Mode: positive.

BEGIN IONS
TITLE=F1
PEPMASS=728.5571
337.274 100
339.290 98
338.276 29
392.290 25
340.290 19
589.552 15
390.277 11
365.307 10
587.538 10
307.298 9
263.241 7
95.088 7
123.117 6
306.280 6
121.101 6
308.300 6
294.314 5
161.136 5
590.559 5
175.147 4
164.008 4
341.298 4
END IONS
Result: Ion C41H79NO7P+, likely [M+H]+ of C41H78NO7P; structure open. Class: Glycerophospholipids. A better scan would help confirm this. Observed at 7.6 min.
Peak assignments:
- m/z 589.552 C39H73O3+
- m/z 587.538 C39H71O3+
- m/z 339.290 C21H39O3+
- m/z 337.274 C21H37O3+
- m/z 307.298 C21H39O+
- m/z 306.280 C20H36NO+
- m/z 294.314 C20H40N+
- m/z 175.147 C13H19+
- m/z 123.117 C9H15+
- m/z 121.101 C9H13+

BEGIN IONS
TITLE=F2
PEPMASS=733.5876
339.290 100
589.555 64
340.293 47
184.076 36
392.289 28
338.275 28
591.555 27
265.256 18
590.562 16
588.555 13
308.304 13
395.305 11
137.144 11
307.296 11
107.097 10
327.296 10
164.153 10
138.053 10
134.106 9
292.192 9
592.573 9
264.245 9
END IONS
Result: Ion formula probably C40H82N2O7P+. Observed at 7.6 min.
Peak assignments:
- m/z 591.555 C34H76N2O3P+
- m/z 590.562 C35H77NO3P+
- m/z 392.289 C20H43NO4P+
- m/z 307.296 C21H39O+
- m/z 138.053 C7H8NO2+

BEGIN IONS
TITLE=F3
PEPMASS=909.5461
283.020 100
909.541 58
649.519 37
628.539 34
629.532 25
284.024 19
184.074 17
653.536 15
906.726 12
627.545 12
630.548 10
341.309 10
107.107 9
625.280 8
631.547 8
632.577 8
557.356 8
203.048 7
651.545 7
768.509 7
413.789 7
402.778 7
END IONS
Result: Likely the lipid PI 38:4 (C47H83O13P, [M+Na]+). Observed at 7.7 min.

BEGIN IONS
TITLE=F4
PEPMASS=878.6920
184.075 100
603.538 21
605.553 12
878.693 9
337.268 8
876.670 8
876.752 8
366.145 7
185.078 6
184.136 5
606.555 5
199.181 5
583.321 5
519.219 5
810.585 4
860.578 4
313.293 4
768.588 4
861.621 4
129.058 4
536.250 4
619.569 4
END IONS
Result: Likely the lipid PC O-44:5 (C52H96NO7P, [M+H]+). A better scan would help confirm this. Observed at 7.7 min.
Peak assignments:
- m/z 878.693 C52H97NO7P+ precursor
- m/z 768.588 C44H83NO7P+
- m/z 619.569 C40H75O4+
- m/z 605.553 C39H73O4+
- m/z 603.538 C39H71O4+

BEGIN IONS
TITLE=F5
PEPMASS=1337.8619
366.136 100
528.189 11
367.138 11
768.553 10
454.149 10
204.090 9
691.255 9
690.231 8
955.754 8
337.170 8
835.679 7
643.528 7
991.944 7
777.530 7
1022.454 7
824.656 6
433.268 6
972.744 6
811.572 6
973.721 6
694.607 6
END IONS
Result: Ion formula probably C68H125N2O23+. Observed at 7.7 min.
Peak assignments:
- m/z 972.744 C58H102NO10+
- m/z 824.656 C48H90NO9+
- m/z 454.149 C24H24NO8+
- m/z 433.268 C24H37N2O5+
- m/z 366.136 C14H24NO10+
- m/z 337.170 C24H21N2+
Candidates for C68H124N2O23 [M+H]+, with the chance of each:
- Gb4Cer d18:1/24:1, CCCCCCCCC=CCCCCCCCCCCCCCC(=O)NC(COC1OC(CO)C(OC2OC(CO)C(OC3OC(CO)C(O)C(OC4OC(CO)C(O)C(O)C4NC(C)=O)C3O)C(O)C2O)C(O)C1O)C(O)C=CCCCCCCCCCCCCC: 0.14
- GA1 d20:0/22:2, CCCCCC=CCC=CCCCCCCCCCCCC(=O)NC(COC1OC(CO)C(OC2OC(CO)C(OC3OC(CO)C(O)C(OC4OC(CO)C(O)C(O)C4O)C3NC(C)=O)C(O)C2O)C(O)C1O)C(O)CCCCCCCCCCCCCCCCC: 0.06
- GA1 d18:1/24:1, CCCCCCCCC=CCCCCCCCCCCCCCC(=O)NC(COC1OC(CO)C(OC2OC(CO)C(OC3OC(CO)C(O)C(OC4OC(CO)C(O)C(O)C4O)C3NC(C)=O)C(O)C2O)C(O)C1O)C(O)C=CCCCCCCCCCCCCC: 0.06
- iGb4Cer d18:1/24:1, CCCCCCCCC=CCCCCCCCCCCCCCC(=O)NC(COC1OC(CO)C(OC2OC(CO)C(O)C(OC3OC(CO)C(O)C(OC4OC(CO)C(O)C(O)C4NC(C)=O)C3O)C2O)C(O)C1O)C(O)C=CCCCCCCCCCCCCC: 0.03
- GA1 d20:1/22:1, CCCCCCCCC=CCCCCCCCCCCCC(=O)NC(COC1OC(CO)C(OC2OC(CO)C(OC3OC(CO)C(O)C(OC4OC(CO)C(O)C(O)C4O)C3NC(C)=O)C(O)C2O)C(O)C1O)C(O)C=CCCCCCCCCCCCCCCC: 0.03
- other: 0.68

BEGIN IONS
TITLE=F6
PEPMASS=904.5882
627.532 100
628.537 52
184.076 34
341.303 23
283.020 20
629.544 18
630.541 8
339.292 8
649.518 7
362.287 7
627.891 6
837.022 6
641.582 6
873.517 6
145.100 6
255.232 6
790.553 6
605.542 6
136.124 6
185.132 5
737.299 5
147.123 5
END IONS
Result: Ion formula probably C47H87NO13P+. Observed at 7.8 min.
Peak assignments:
- m/z 790.553 C42H81NO10P+
- m/z 628.537 C37H75NO4P+
- m/z 627.532 C41H71O4+
- m/z 362.287 C19H40NO5+
- m/z 341.303 C21H41O3+
- m/z 283.020 C8H12O9P+
- m/z 255.232 C16H31O2+
- m/z 185.132 C14H17+
- m/z 145.100 C11H13+

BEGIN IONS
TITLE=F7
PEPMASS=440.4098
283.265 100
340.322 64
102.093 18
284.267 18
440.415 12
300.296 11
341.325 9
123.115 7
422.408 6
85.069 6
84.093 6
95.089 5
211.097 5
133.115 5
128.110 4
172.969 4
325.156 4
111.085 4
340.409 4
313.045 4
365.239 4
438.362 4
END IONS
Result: Ion formula probably C27H54NO3+. A better scan would help confirm this. Observed at 7.9 min.

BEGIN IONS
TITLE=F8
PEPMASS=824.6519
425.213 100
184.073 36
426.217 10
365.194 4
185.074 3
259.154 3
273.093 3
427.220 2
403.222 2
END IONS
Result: Ion formula probably C48H91NO7P+. A better scan would help confirm this. Observed at 7.9 min.

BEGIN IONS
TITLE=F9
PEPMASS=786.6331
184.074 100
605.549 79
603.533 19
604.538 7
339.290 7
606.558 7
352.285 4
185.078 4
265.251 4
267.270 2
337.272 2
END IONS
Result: Ion formula probably C45H89NO7P+. Observed at 7.9 min.
Peak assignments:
- m/z 605.549 C39H73O4+
- m/z 603.533 C39H71O4+
- m/z 352.285 C21H38NO3+
- m/z 339.290 C21H39O3+

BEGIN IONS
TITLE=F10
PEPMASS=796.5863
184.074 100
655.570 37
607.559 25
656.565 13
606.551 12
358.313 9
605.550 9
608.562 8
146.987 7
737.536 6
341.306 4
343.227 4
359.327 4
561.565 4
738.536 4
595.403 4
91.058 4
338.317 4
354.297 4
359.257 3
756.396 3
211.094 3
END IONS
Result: Ion formula probably C45H83NO8P+. Observed at 8.0 min.
Peak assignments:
- m/z 605.550 C39H73O4+
- m/z 358.313 C24H40NO+
- m/z 343.227 C22H31O3+

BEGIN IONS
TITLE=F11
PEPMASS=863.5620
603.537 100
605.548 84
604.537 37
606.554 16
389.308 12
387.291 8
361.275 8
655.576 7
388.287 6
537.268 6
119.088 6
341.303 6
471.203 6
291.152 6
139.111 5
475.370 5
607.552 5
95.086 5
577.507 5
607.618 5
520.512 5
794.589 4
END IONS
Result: Ion C45H84O13P+, likely [M+H]+ of C45H83O13P; structure open. Observed at 8.0 min.
Peak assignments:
- m/z 655.576 C40H80O4P+
- m/z 605.548 C39H73O4+
- m/z 603.537 C39H71O4+
- m/z 537.268 C21H46O13P+
- m/z 387.291 C25H39O3+
- m/z 361.275 C23H37O3+
- m/z 341.303 C21H41O3+
- m/z 139.111 C9H15O+
- m/z 95.086 C7H11+

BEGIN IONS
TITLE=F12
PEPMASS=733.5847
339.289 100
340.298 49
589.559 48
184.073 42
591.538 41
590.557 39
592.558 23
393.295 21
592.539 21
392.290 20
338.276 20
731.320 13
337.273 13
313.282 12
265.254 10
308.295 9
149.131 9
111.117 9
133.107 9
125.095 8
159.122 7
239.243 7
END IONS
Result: Ion formula probably C40H82N2O7P+. Observed at 8.1 min.
Peak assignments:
- m/z 592.539 C34H75NO4P+
- m/z 590.557 C35H77NO3P+
- m/z 392.290 C20H43NO4P+
- m/z 340.298 C24H38N+
- m/z 337.273 C21H37O3+
- m/z 313.282 C18H37N2O2+
- m/z 308.295 C20H38NO+
- m/z 265.254 C18H33O+
- m/z 149.131 C11H17+
- m/z 125.095 C8H13O+
- m/z 111.117 C8H15+

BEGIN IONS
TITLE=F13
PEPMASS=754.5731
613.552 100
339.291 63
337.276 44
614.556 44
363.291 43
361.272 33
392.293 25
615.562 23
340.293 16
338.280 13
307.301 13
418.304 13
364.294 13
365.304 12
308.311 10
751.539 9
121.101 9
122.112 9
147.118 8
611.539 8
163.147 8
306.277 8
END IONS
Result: Likely the lipid PE O-38:4 (C43H80NO7P, [M+H]+). Observed at 8.2 min.
Peak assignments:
- m/z 613.552 C41H73O3+
- m/z 611.539 C41H71O3+
- m/z 418.304 C22H45NO4P+
- m/z 365.304 C23H41O3+
- m/z 361.272 C23H37O3+
- m/z 307.301 C21H39O+
- m/z 306.277 C20H36NO+
- m/z 163.147 C12H19+
- m/z 121.101 C9H13+

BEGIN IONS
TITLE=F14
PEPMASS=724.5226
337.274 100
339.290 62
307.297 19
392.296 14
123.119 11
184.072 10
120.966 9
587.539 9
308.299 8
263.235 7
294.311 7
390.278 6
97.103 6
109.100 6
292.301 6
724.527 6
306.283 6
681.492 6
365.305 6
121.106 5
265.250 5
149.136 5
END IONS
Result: Ion formula probably C41H75NO7P+. Observed at 8.2 min.
Peak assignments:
- m/z 724.527 C41H75NO7P+ precursor
- m/z 587.539 C39H71O3+
- m/z 392.296 C27H38NO+
- m/z 365.305 C23H41O3+
- m/z 339.290 C21H39O3+
- m/z 337.274 C21H37O3+
- m/z 307.297 C21H39O+
- m/z 292.301 C20H38N+
- m/z 265.250 C18H33O+
- m/z 263.235 C18H31O+
- m/z 109.100 C8H13+

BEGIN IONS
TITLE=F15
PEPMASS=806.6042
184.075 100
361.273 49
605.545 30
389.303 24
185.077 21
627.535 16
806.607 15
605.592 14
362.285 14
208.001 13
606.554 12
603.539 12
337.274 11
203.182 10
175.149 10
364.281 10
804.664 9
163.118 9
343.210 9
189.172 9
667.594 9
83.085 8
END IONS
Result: Ion formula probably C47H85NO7P+. Observed at 8.3 min.
Peak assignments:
- m/z 806.607 C47H85NO7P+ precursor
- m/z 627.535 C41H71O4+
- m/z 389.303 C25H41O3+
- m/z 362.285 C26H36N+
- m/z 361.273 C23H37O3+
- m/z 337.274 C21H37O3+
- m/z 175.149 C13H19+
- m/z 83.085 C6H11+

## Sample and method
Organism: Homo sapiens
MS platform: maXis
This injection: blank injection
Material: sputum
Method: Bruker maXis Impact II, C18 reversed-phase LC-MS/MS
Clinical group: cystic fibrosis
Extract: ethyl acetate and methanol
Data set: Longitudinal CF Sputum Samples
Accession: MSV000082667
